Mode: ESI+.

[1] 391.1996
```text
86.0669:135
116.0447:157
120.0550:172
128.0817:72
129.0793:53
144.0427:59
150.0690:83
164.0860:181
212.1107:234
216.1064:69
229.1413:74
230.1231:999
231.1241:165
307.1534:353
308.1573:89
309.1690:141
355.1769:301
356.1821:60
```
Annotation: Losses from the precursor: 2 H2O to 355.1769. Fragments with one fitting formula: 128.0817 C5H10N3O+, 120.0550 C6H6N3+. No confident formula. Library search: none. Observed at 1.8 min.

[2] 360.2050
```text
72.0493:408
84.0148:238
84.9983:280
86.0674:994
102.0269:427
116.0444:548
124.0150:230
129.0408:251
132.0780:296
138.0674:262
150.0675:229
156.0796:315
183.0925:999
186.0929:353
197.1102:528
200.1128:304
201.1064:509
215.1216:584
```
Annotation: No confident formula. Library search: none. Observed at 1.8 min.

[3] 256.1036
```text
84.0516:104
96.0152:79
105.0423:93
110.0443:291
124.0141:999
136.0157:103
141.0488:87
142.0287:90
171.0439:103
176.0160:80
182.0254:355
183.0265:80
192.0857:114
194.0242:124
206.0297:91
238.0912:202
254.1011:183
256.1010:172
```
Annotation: Losses from the precursor: C6H10O4 to 110.0443. No confident formula. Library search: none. Observed at 1.8 min.

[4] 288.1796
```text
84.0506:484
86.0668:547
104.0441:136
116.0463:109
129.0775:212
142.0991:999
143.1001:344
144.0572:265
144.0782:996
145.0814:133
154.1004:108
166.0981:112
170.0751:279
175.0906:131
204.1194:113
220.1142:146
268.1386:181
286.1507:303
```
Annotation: No confident formula. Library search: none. Observed at 1.9 min.

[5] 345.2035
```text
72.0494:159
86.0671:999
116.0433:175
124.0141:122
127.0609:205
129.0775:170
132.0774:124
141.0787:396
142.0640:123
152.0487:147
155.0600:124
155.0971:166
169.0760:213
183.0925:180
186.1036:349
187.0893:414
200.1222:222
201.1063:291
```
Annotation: No confident formula. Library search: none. Observed at 1.9 min.

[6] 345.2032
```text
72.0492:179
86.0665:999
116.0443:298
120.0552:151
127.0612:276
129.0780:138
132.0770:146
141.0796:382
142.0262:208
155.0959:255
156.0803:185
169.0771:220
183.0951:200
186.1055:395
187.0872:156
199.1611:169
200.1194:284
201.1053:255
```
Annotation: Fragments with one fitting formula: 156.0803 C11H10N+, 120.0552 C6H6N3+. No confident formula. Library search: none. Observed at 1.9 min.

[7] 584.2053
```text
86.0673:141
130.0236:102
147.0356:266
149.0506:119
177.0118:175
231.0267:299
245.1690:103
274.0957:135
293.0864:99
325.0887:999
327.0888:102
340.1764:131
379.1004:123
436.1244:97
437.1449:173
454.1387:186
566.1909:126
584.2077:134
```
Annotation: Tentative formulas, best first: C27H35N3NaO8S+ (95% of fragment height). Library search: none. Observed at 1.9 min.

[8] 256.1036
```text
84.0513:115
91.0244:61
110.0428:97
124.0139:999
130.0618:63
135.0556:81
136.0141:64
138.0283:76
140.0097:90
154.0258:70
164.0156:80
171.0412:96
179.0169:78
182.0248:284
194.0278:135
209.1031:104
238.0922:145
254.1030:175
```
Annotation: Losses from the precursor: H2O to 238.0922. No confident formula. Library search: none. Observed at 1.9 min.

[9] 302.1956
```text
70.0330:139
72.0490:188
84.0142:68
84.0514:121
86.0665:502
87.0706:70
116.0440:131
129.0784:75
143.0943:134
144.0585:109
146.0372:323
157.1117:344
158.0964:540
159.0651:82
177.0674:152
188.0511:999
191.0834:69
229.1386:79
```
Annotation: No confident formula. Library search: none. Observed at 2.0 min.

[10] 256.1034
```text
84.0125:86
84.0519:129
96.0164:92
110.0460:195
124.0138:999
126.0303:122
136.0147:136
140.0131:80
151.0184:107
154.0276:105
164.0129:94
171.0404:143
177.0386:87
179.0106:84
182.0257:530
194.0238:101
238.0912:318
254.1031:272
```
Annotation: Losses from the precursor: H2O to 238.0912, C6H10O4 to 110.0460. No confident formula. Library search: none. Observed at 2.0 min.

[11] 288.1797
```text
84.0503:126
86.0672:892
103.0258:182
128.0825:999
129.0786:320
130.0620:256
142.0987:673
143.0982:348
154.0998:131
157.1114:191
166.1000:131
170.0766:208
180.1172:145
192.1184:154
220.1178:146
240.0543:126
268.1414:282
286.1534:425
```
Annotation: No confident formula. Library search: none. Observed at 2.0 min.

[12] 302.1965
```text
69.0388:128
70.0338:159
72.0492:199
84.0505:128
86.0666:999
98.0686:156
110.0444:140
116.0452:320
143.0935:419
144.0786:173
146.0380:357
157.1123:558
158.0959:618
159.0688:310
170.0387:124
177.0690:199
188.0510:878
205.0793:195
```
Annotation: No confident formula. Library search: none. Observed at 2.0 min.

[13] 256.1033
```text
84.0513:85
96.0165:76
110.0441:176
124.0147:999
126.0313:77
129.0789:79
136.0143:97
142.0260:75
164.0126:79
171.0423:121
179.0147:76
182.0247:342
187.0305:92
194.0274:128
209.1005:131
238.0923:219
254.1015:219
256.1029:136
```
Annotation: Losses from the precursor: H2O to 238.0923, C6H10O4 to 110.0441. No confident formula. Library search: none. Observed at 2.0 min.

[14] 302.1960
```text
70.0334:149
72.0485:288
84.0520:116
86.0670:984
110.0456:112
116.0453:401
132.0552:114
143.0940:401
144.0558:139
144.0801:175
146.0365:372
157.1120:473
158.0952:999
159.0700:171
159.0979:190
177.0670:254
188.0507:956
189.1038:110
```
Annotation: Fragments with one fitting formula: 132.0552 C7H6N3+. No confident formula. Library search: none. Observed at 2.1 min.

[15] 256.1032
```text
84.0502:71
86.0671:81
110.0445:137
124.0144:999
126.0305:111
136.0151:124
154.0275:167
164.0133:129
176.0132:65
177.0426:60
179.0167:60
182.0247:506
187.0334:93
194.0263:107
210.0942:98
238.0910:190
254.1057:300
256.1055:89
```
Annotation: Losses from the precursor: H2O to 238.0910, C6H10O4 to 110.0445. No confident formula. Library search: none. Observed at 2.1 min.

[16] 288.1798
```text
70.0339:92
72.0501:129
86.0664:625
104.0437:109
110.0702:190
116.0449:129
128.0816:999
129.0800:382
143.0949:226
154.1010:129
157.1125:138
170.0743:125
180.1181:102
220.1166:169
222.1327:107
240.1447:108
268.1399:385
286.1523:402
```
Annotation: Losses from the precursor: C5H8 to 220.1166. Fragments with one fitting formula: 128.0816 C5H10N3O+. No confident formula. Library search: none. Observed at 2.1 min.

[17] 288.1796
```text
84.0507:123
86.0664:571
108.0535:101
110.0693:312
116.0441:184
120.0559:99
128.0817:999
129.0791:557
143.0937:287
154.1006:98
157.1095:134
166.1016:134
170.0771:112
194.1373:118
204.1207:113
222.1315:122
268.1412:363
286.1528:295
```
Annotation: Fragments with one fitting formula: 128.0817 C5H10N3O+. No confident formula. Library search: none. Observed at 2.1 min.

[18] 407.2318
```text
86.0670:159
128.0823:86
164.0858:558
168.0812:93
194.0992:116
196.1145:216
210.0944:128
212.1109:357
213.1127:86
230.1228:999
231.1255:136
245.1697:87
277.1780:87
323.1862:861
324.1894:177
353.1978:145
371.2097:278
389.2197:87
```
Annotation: Losses from the precursor: 2 H2O to 371.2097, 3 H2O to 353.1978. No confident formula. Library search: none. Observed at 2.1 min.

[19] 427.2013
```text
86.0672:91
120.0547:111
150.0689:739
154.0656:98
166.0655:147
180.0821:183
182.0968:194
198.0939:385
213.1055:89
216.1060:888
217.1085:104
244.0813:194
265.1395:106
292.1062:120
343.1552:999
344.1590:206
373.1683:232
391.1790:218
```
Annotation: Losses from the precursor: 2 H2O to 391.1790, 3 H2O to 373.1683. Fragments with one fitting formula: 120.0547 C6H6N3+. Tentative formulas, best first: C19H31N4O5S+ (93% of fragment height). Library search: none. Observed at 2.1 min.

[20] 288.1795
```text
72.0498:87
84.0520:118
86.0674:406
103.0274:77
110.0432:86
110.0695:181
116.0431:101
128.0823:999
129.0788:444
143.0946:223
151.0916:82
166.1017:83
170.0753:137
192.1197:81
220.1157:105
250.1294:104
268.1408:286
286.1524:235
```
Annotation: Losses from the precursor: C5H8 to 220.1157. No confident formula. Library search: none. Observed at 2.1 min.

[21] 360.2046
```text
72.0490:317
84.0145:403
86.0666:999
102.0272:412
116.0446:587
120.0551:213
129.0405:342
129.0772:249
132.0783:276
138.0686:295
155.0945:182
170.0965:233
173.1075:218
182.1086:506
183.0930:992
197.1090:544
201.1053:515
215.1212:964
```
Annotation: Fragments with one fitting formula: 173.1075 C11H13N2+, 170.0965 C12H12N+, 120.0551 C6H6N3+. No confident formula. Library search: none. Observed at 2.1 min.

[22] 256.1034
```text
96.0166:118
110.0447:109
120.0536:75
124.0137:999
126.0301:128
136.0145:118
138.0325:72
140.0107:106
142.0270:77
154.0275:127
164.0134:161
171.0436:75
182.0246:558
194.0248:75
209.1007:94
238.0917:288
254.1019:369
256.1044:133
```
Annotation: Losses from the precursor: H2O to 238.0917, C6H10O4 to 110.0447. No confident formula. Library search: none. Observed at 2.1 min.

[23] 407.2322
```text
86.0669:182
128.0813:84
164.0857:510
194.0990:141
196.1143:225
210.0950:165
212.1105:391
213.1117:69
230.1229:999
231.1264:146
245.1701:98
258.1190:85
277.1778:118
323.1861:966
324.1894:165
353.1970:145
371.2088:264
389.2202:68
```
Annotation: Losses from the precursor: 2 H2O to 371.2088. Fragments with one fitting formula: 128.0813 C5H10N3O+. No confident formula. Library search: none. Observed at 2.1 min.

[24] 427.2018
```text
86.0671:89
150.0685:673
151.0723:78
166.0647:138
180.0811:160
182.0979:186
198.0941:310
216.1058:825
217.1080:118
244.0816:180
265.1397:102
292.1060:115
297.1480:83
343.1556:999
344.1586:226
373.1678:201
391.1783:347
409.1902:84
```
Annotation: Losses from the precursor: 2 H2O to 391.1783, 3 H2O to 373.1678. No confident formula. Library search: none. Observed at 2.1 min.

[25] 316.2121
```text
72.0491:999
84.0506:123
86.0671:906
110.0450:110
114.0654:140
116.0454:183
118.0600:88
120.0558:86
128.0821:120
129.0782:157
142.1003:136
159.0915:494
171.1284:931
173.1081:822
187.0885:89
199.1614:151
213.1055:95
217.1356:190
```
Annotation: Fragments with one fitting formula: 159.0915 C10H11N2+, 114.0654 C4H8N3O+. Possible markers: 159.0915 (tryptophan immonium). No confident formula. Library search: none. Observed at 2.1 min.

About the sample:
Source: Cortinarius bolderensis
Mass spectrometer: impact HD
Study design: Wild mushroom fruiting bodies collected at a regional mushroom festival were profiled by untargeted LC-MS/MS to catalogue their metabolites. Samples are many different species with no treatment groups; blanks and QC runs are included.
Material: mushroom fruiting body tissue
Setting: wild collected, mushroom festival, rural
Extract: methanol
Title: Mount Pisgah Mushrooms 2019 Samples
Tags: Mushrooms, Mount Pisgah
Accession: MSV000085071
